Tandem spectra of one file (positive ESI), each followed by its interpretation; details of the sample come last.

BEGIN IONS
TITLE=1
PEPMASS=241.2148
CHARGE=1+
55.055 6 C4H7+
57.034 5 C3H5O+
57.070 10 C4H9+
67.055 14 C5H7+
69.070 19 C5H9+
71.049 10 C4H7O+
71.086 13 C5H11+
81.070 37 C6H9+
83.086 22 C6H11+
85.065 12 C5H9O+
93.070 12 C7H9+
95.085 36 C7H11+
97.101 14 C7H13+
99.080 16 C6H11O+
107.085 10 C8H11+
109.101 43 C8H13+
111.117 3 C8H15+
121.101 14 C9H13+
123.116 25 C9H15+
135.116 24
141.127 3 C9H17O+
149.132 26
163.148 7 C12H19+
185.062 3
200.199 4
205.159 4
205.195 17 C15H25+
241.215 100 C15H29O2+ precursor
END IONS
Ion C15H29O2+, likely [M+H]+ of C15H28O2; structure open. Observed at 1233 s.

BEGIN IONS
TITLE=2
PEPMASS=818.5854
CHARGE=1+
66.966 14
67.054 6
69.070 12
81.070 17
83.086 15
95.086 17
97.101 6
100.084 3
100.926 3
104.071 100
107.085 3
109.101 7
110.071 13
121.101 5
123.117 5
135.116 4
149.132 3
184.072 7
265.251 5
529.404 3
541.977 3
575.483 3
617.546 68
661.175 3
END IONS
Fragments with one fitting formula: 123.117 C9H15+, 121.101 C9H13+, 109.101 C8H13+, 104.071 C4H10NO2+, 97.101 C7H13+, 95.086 C7H11+, 83.086 C6H11+, 81.070 C6H9+, 69.070 C5H9+, 67.054 C5H7+. No formula scored well. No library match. Observed at 1235 s.

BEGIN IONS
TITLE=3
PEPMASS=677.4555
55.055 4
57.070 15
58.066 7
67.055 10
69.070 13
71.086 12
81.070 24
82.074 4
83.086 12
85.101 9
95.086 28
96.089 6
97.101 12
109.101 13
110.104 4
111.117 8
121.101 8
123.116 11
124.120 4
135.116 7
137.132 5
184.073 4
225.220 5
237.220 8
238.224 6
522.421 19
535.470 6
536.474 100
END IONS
Fragments with one fitting formula: 135.116 C10H15+, 123.116 C9H15+, 121.101 C9H13+, 111.117 C8H15+, 109.101 C8H13+, 97.101 C7H13+, 95.086 C7H11+, 85.101 C6H13+, 83.086 C6H11+, 81.070 C6H9+, 71.086 C5H11+, 69.070 C5H9+, 67.055 C5H7+, 58.066 C3H8N+, 57.070 C4H9+. No formula scored well. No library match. Observed at 1236 s.

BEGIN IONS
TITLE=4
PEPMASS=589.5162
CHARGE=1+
55.055 34 C4H7+
57.070 27 C4H9+
67.055 60 C5H7+
69.070 93 C5H9+
71.086 19 C5H11+
79.054 14 C6H7+
81.070 95 C6H9+
83.086 86 C6H11+
85.065 9 C5H9O+
93.070 25 C7H9+
95.086 100 C7H11+
97.065 5 C6H9O+
97.101 69 C7H13+
99.080 9 C6H11O+
101.060 9 C5H9O2+
107.086 24 C8H11+
109.101 54 C8H13+
111.117 32 C8H15+
121.101 54 C9H13+
123.116 34 C9H15+
135.116 55 C10H15+
137.132 18 C10H17+
149.132 28 C11H17+
163.147 12 C12H19+
219.210 9 C16H27+
237.220 25 C16H29O+
279.267 10 C19H35O+
589.517 34 C38H69O4+ precursor
END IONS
Ion C38H69O4+, likely [M+H-H2O]+ of C38H70O5; structure open. Likely class: Glycerolipids. Observed at 1237 s.

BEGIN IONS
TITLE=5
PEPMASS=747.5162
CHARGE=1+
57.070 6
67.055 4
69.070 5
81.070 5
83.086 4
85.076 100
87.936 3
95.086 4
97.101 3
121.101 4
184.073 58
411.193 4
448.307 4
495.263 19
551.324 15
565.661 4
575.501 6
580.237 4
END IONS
Fragments with one fitting formula: 85.076 C4H9N2+, 81.070 C6H9+, 69.070 C5H9+, 57.070 C4H9+. Candidate ion formulas, none certain: C39H77N2O7P2+, score 0.10. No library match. Observed at 1237 s.

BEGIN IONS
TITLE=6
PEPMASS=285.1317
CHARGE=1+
59.050 7 C3H7O+
82.945 3
87.044 100 C4H7O2+
89.060 3
93.070 5 C7H9+
95.086 3
97.101 3
103.039 56 C4H7O3+
107.086 3
109.100 3
121.065 60 C8H9O+
132.926 3
133.064 14 C9H9O+
135.080 40 C9H11O+
149.096 4
151.857 3
153.090 3
165.091 7 C10H13O2+
179.107 5 C11H15O2+
END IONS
Ion C14H21O6+, likely [M+H]+ of C14H20O6; structure open. Observed at 1238 s.

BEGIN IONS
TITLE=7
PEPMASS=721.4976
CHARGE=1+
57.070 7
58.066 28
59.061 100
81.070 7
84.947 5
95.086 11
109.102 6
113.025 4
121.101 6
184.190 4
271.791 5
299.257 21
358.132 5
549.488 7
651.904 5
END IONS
Best ion formula, uncertain: C38H74O10P+. Some main peaks are unassigned, so the spectrum may be mixed. Observed at 1239 s.

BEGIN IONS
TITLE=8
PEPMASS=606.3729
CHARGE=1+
67.055 19 C5H7+
69.070 6 C5H9+
81.070 14 C6H9+
83.086 10 C6H11+
95.086 16 C7H11+
97.101 10 C7H13+
109.101 40 C8H13+
111.117 3
121.101 8 C9H13+
123.117 7 C9H15+
124.006 19
135.116 8 C10H15+
137.132 3
149.132 6 C11H17+
155.106 10 C9H15O2+
173.117 22 C9H17O3+
180.138 6 C11H18NO+
184.073 7 C5H15NO4P+
198.149 3
219.211 6 C16H27+
237.221 10 C16H29O+
311.256 12 C19H35O3+
334.240 85
352.152 3
352.250 35
465.356 100 C28H49O5+
570.450 7
588.458 3
END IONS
Best ion formula, uncertain: C30H57NO9P+. Observed at 1242 s.

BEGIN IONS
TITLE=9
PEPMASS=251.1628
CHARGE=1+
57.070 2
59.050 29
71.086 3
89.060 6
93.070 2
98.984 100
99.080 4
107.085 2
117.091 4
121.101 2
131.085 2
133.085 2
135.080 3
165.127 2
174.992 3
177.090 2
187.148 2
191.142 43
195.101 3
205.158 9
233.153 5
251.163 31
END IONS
Best ion formula, uncertain: C15H23O3+. Observed at 1244 s.

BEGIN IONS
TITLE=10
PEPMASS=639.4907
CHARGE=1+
57.070 2
60.045 15 C2H6NO+
81.070 3
83.086 9 C6H11+
85.102 2
88.039 8 C3H6NO2+
97.101 7 C7H13+
106.050 49 C3H8NO3+
109.101 2
115.086 3
121.101 3
135.116 3
145.060 90 C5H9N2O3+
163.071 7 C5H11N2O4+
219.210 4 C16H27+
237.220 100 C16H29O+
251.236 2
266.247 42 C17H32NO+
280.262 2
284.258 3
294.241 29 C18H32NO2+
295.739 2
310.237 3
312.251 9
381.272 31
399.282 14
468.668 2
592.936 2
END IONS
Ion C36H67N2O7+, likely [M+H]+ of C36H66N2O7; structure open. Likely class: Carboxylic acids and derivatives. Observed at 1244 s.
Structure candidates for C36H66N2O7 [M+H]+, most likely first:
  CC(C)CCCCCCCC=CCCC(=O)OC(CCCCCCCCCCC(C)C)CC(=O)NCC(=O)NC(CO)C(=O)O 0.30
  CCCCCC=CCCCCCCCC(=O)OC(CCCCCCCC)CCCCCCC(=O)NCC(=O)NC(CO)C(=O)O 0.11
  other 0.59

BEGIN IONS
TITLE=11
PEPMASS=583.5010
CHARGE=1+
70.066 27 C4H8N+
115.086 100 C5H11N2O+
116.070 6 C5H10NO2+
120.095 2
252.265 3
269.301 3
305.256 4
323.268 12 C19H35N2O2+
337.282 6
341.278 14 C19H37N2O3+
348.188 3
359.288 3
END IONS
[M+H]+ of C34H66N2O5; a weak lead is CCCCCCCCCCCCCCC(=O)OC(CCCCCC)CCCCCCC(=O)NC(CCCN)C(=O)O or something close to it. Likely class: Carboxylic acids and derivatives. Observed at 1249 s.
Structure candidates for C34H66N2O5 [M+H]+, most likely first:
  CCCCCCCCCCCCCCC(=O)OC(CCCCCC)CCCCCCC(=O)NC(CCCN)C(=O)O 0.15
  CCCCCCCCCCCC(CC(=O)NC(CCCN)C(=O)O)OC(=O)CCCCCCCCCCCC(C)C (in silico) 0.05
  other 0.80

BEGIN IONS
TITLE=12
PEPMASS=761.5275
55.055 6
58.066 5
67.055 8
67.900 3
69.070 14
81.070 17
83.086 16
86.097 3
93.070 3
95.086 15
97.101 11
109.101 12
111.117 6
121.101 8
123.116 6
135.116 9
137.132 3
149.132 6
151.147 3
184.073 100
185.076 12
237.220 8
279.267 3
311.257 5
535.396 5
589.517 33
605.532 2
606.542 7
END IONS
Fragments with one fitting formula: 149.132 C11H17+, 135.116 C10H15+, 123.116 C9H15+, 121.101 C9H13+, 111.117 C8H15+, 109.101 C8H13+, 97.101 C7H13+, 95.086 C7H11+, 83.086 C6H11+, 81.070 C6H9+, 69.070 C5H9+, 67.055 C5H7+, 58.066 C3H8N+, 55.055 C4H7+. No formula scored well. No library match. Observed at 1253 s.

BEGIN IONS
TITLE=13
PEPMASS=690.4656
55.055 2
57.070 6 C4H9+
67.055 4
69.070 7 C5H9+
71.086 5 C5H11+
81.070 10 C6H9+
83.086 7 C6H11+
85.101 3
86.097 4 C5H12N+
95.086 13 C7H11+
97.101 7 C7H13+
109.101 6 C8H13+
111.117 4 C8H15+
121.101 2
123.117 6 C9H15+
125.132 1
135.116 3
137.132 4
151.148 2
184.072 100 C5H15NO4P+
233.226 1
251.235 3
549.485 50 C35H65O4+
END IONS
Best ion formula, uncertain: C36H69NO9P+. This scan alone may not settle the call. Observed at 1254 s.

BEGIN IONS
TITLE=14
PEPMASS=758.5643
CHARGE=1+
55.055 8 C4H7+
57.070 7 C4H9+
58.066 36 C3H8N+
67.055 17 C5H7+
69.070 21 C5H9+
71.086 5 C5H11+
81.070 28 C6H9+
83.086 25 C6H11+
85.101 5 C6H13+
93.070 4 C7H9+
95.086 39 C7H11+
97.101 21 C7H13+
107.085 4 C8H11+
109.101 23 C8H13+
111.117 10 C8H15+
113.096 6 C7H13O+
121.101 13 C9H13+
123.116 9 C9H15+
135.116 16 C10H15+
149.132 9 C11H17+
151.148 4 C11H19+
163.147 5 C12H19+
165.163 4
184.072 17 C5H15NO4P+
247.241 9 C18H31+
265.251 29 C18H33O+
339.287 5
603.532 100 C39H71O4+
END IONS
Ion C42H81NO8P+, likely [M+H]+ of C42H80NO8P; structure open. Likely class: Glycerophospholipids. Observed at 1260 s.
Structure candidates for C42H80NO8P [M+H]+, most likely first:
  CCCCCCCCC=CCCCCCCCC(=O)OCC(COP(=O)(O)OCCNC)OC(=O)CCCCCCCC=CCCCCCCCC 0.30
  CCCCCCCCC=CCCCCCCCC(=O)OCC(COP(=O)(O)OCCCN)OC(=O)CCCCCCCC=CCCCCCCCC 0.03
  other 0.67

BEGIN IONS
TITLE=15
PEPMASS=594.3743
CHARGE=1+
57.070 9 C4H9+
67.055 13 C5H7+
69.070 8 C5H9+
71.086 10 C5H11+
81.070 12 C6H9+
83.086 7 C6H11+
85.101 6 C6H13+
95.086 16 C7H11+
109.101 46 C8H13+
123.116 6 C9H15+
124.006 11
126.002 7
155.106 11 C9H15O2+
173.116 18 C9H17O3+
184.073 13 C5H15NO4P+
225.220 9 C15H29O+
320.224 12
321.227 19 C16H33O6+
322.222 30 C15H32NO6+
334.239 7
335.241 12 C17H35O6+
336.238 22 C16H34NO6+
339.238 10
340.233 14
354.249 8
439.303 8 C25H43O6+
453.355 100 C27H49O5+
558.442 11
END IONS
Best ion formula, uncertain: C29H57NO9P+. Likely class: Glycerophospholipids. Observed at 1261 s.

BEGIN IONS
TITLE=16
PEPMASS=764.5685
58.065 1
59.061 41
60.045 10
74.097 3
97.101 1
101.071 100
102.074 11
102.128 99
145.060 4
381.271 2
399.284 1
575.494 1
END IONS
Fragments with one fitting formula: 102.128 C6H16N+, 101.071 C4H9N2O+, 60.045 C2H6NO+, 59.061 C2H7N2+. No formula scored well. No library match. Observed at 1265 s.

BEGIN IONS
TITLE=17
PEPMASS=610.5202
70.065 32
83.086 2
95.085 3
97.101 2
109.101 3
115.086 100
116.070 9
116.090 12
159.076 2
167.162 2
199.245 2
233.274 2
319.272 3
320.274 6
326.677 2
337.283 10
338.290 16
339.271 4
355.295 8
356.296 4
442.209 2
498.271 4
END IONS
Ion C36H69N2O5+, likely [M+H]+ of C36H68N2O5; structure open. Likely class: Carboxylic acids and derivatives. The selected precursor is its M+1 isotope peak. Observed at 1271 s.

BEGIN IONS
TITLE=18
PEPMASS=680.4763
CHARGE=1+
439.201 14 C26H32O4P+
495.264 100 C30H40O4P+
551.327 72 C34H48O4P+
607.389 20 C38H56O4P+
663.446 1
END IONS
[M+NH4]+ of C42H63O4P; best candidate, uncertain: Tris(2,4-di-tert-butylphenyl)phosphate, CC(C)(C)c1ccc(OP(=O)(Oc2ccc(C(C)(C)C)cc2C(C)(C)C)Oc2ccc(C(C)(C)C)cc2C(C)(C)C)c(C(C)(C)C)c1. Likely class: Organic phosphoric acids and derivatives. Observed at 1272 s.
Structure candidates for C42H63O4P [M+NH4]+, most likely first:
  Tris(2,4-di-tert-butylphenyl)phosphate, CC(C)(C)c1ccc(OP(=O)(Oc2ccc(C(C)(C)C)cc2C(C)(C)C)Oc2ccc(C(C)(C)C)cc2C(C)(C)C)c(C(C)(C)C)c1 0.64
  other 0.36

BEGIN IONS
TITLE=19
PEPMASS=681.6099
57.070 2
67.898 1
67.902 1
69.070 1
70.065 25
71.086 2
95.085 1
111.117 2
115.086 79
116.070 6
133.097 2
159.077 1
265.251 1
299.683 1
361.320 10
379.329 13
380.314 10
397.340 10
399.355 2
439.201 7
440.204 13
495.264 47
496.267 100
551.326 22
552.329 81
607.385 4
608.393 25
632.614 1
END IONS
Fragments with one fitting formula: 116.070 C5H10NO2+, 115.086 C5H11N2O+, 70.065 C4H8N+. No formula scored well. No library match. Observed at 1274 s.

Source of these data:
Source: Pseudoalteromonas denitrificans
Acquired on: Q Exactive Plus
Preparation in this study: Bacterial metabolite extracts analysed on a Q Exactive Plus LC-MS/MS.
Material: bacterial metabolite extract
Setting: Wadden Sea isolate
Title: microbeMASST submission MPI Bremen
Accession: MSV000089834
